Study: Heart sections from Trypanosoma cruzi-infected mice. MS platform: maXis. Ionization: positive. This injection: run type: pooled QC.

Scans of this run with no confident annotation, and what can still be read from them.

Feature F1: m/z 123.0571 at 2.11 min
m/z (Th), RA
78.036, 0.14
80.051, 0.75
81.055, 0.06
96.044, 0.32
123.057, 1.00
Mass differences fit HNCO to 80.051, CH3NO to 78.036.

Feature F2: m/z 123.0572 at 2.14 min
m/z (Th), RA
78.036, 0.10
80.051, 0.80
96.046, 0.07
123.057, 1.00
Mass differences fit HNCO to 80.051, CH3NO to 78.036. Low-mass fragments fit 96.046 C5H6NO+.

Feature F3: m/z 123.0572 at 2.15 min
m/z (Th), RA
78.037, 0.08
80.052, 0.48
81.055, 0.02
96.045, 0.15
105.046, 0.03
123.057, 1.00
Mass differences fit HCN to 96.045, HNCO to 80.052, CH3NO to 78.037.

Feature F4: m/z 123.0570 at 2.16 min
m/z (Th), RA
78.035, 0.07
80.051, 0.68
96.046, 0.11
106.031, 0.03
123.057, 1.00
Mass differences fit HCN to 96.046, HNCO to 80.051, CH3NO to 78.035. Low-mass fragments fit 80.051 C5H6N+.

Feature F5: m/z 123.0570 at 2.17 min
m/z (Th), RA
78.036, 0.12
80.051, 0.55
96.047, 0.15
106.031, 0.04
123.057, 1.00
Mass differences fit HCN to 96.047, HNCO to 80.051, CH3NO to 78.036. Low-mass fragments fit 80.051 C5H6N+.

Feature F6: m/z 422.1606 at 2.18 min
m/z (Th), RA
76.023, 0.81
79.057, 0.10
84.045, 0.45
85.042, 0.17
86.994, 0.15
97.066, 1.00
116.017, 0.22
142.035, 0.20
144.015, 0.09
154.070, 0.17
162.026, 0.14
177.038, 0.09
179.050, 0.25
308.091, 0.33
Ion C16H28N3O8S+, likely [M+H]+ of C16H27N3O8S; structure open. Likely class: Carboxylic acids and derivatives.
Fragment ions: m/z 76.023 C2H6NS+; m/z 84.045 C4H6NO+; m/z 97.066 C6H9O+; m/z 116.017 C4H6NOS+; m/z 142.035 C2H8NO6+; m/z 144.015 CH6NO7+

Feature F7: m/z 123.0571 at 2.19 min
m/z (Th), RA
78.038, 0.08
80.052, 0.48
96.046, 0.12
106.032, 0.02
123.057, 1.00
Mass differences fit HCN to 96.046, HNCO to 80.052.

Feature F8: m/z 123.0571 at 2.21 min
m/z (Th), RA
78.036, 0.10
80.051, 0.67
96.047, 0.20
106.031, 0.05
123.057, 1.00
Mass differences fit HCN to 96.047, HNCO to 80.051, CH3NO to 78.036.

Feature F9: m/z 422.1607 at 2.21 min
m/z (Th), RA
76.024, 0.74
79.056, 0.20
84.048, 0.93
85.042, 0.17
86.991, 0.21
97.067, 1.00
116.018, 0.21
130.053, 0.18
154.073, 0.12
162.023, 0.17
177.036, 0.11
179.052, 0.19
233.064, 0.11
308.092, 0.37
Ion C16H28N3O8S+, likely [M+H]+ of C16H27N3O8S; structure open. Much of the strong signal is not assigned to this ion.

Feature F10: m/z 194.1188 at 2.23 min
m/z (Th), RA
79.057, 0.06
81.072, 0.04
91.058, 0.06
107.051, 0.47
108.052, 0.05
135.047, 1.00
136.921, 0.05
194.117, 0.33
Ion formula C11H16NO2+; adduct and structure open. This scan alone may not settle the call. Much of the strong signal is not assigned to this ion.

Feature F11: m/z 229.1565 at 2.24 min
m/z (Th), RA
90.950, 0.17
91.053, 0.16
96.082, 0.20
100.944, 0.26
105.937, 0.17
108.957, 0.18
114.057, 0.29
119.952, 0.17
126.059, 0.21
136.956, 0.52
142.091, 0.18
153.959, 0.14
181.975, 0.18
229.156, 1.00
Tentative composition C11H21N2O3+. This scan alone may not settle the call. Much of the strong signal is not assigned to this ion.

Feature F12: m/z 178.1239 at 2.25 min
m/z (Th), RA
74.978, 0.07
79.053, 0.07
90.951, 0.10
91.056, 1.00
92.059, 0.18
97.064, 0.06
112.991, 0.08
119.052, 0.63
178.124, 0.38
Ion formula C11H16NO+; adduct and structure open. This scan alone may not settle the call. Much of the strong signal is not assigned to this ion.

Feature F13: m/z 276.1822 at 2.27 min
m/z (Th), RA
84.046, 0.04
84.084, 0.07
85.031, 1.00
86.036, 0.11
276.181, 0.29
Tentative composition C13H26NO5+. Much of the strong signal is not assigned to this ion.

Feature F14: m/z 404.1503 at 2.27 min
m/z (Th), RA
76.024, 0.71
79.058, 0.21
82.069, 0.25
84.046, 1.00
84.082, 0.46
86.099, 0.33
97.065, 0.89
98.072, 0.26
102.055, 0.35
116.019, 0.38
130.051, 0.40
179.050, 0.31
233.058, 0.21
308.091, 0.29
Tentative composition C16H26N3O7S+.
Chance of each structure for C16H25N3O7S [M+H]+: NC(CCC(=O)NC(CSC1CCCC(=O)C1)C(=O)NCC(=O)O)C(=O)O 34%; other 66%
Fragment ions: m/z 84.046 C4H6NO+; m/z 84.082 C5H10N+; m/z 97.065 C6H9O+; m/z 98.072 C4H8N3+; m/z 102.055 C4H8NO2+; m/z 130.051 C5H8NO3+; m/z 233.058 C8H13N2O4S+

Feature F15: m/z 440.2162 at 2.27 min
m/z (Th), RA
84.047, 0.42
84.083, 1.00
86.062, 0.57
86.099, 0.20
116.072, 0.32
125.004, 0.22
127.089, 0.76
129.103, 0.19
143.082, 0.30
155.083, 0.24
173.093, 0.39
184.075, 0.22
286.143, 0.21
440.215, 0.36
Ion formula C19H30N5O7+; adduct and structure open. This scan alone may not settle the call.

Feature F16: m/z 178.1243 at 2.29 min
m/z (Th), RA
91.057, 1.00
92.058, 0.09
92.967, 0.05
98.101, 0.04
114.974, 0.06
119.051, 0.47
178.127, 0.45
Ion formula C11H16NO+; adduct and structure open. This scan alone may not settle the call. Much of the strong signal is not assigned to this ion.

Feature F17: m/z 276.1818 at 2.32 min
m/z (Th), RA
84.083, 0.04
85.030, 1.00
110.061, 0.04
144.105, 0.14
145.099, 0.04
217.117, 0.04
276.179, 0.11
Tentative composition C13H26NO5+. Much of the strong signal is not assigned to this ion.

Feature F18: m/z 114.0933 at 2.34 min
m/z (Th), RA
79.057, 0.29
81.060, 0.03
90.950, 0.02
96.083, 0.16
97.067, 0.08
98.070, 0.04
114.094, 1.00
Mass differences fit NH3 to 97.067, H2O to 96.083, H2O + NH3 to 79.057.

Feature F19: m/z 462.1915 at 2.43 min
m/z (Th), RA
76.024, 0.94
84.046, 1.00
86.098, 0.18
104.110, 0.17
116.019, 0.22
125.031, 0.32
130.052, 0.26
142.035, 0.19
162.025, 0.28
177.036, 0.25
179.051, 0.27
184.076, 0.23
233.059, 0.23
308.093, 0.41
Tentative composition C19H32N3O8S+. Likely class: Carboxylic acids and derivatives.
Fragment ions: m/z 142.035 C2H8NO6+; m/z 177.036 C10H9OS+; m/z 308.093 C10H18N3O6S+

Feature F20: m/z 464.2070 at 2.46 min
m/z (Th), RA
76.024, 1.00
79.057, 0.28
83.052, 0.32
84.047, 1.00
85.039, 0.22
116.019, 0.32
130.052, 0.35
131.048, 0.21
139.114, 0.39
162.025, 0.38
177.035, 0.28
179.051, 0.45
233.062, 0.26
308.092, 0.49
Ion C19H34N3O8S+, likely [M+H]+ of C19H33N3O8S; structure open. Much of the strong signal is not assigned to this ion.

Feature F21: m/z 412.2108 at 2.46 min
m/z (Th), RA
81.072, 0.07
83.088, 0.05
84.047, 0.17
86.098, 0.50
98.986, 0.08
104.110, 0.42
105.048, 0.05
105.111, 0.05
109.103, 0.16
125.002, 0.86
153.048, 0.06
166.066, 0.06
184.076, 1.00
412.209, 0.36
A weak lead: LPC 9:1;O, C17H34NO8P, [M+H]+.
Fragment ions: m/z 86.098 C5H12N+; m/z 166.066 C12H8N+; m/z 184.076 C12H10NO+; m/z 412.209 C17H35NO8P+ (precursor)

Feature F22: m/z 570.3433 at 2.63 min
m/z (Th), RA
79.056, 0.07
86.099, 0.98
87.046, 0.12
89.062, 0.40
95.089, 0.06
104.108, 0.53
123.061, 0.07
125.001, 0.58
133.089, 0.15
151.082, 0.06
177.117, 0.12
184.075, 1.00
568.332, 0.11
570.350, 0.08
Low-mass fragments fit 104.108 C5H14NO+, 79.056 C6H7+. Commonly read as 104.108 (choline), though other structures fit.

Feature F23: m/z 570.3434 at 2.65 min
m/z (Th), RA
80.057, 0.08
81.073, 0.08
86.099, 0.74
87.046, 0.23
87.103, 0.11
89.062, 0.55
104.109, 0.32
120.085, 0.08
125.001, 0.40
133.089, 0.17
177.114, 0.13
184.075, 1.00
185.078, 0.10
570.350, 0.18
Low-mass fragments fit 104.109 C5H14NO+, 87.046 C4H7O2+. Commonly read as 104.109 (choline), though other structures fit.

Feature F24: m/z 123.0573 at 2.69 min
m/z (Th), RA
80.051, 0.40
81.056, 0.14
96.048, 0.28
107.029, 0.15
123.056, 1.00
Ion C6H7N2O+, likely [M+H]+ of C6H6N2O; structure open.
Chance of each structure for C6H6N2O [M+H]+: Nicotinamide, NC(=O)c1cccnc1 16%; Isonicotinamide, NC(=O)c1ccncc1 8%; other 76%
Fragment ions: m/z 80.051 C5H6N+; m/z 123.056 C6H7N2O+ (precursor)

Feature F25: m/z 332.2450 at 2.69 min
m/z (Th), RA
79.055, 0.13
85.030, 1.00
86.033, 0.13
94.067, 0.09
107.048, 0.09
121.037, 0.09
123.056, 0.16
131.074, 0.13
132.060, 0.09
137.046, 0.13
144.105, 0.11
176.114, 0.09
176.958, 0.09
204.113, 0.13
A weak lead: CAR 10:0;O, C17H33NO5, [M+H]+. This scan alone may not settle the call.
Fragment ions: m/z 79.055 C6H7+; m/z 85.030 C4H5O2+; m/z 107.048 C7H7O+; m/z 137.046 C4H9O5+

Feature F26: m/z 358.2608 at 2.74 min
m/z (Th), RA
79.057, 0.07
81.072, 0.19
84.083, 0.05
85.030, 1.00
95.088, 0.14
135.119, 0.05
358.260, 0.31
Tentative composition C19H36NO5+. This scan alone may not settle the call. Much of the strong signal is not assigned to this ion.

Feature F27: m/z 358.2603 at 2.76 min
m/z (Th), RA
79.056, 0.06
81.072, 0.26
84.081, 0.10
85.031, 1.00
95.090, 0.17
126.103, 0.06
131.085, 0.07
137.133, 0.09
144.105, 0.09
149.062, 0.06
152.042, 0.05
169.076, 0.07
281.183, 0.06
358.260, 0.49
Tentative composition C19H36NO5+. This scan alone may not settle the call. Much of the strong signal is not assigned to this ion.

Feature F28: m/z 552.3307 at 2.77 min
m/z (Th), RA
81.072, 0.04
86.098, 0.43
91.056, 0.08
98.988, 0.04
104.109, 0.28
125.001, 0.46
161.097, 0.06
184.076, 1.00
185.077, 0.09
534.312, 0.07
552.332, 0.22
A weak lead: PC 18:1;O, C26H50NO9P, [M+H]+.
Fragment ions: m/z 86.098 C5H12N+; m/z 91.056 C7H7+; m/z 104.109 C5H14NO+; m/z 125.001 C2H6O4P+; m/z 161.097 C11H13O+; m/z 184.076 C12H10NO+; m/z 552.332 C26H51NO9P+ (precursor)

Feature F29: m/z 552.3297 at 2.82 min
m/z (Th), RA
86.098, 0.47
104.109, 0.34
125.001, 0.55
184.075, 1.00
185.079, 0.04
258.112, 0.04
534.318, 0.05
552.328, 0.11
A weak lead: PC 18:1;O, C26H50NO9P, [M+H]+.
Fragment ions: m/z 125.001 C2H6O4P+; m/z 534.318 C26H49NO8P+; m/z 552.328 C26H51NO9P+ (precursor)
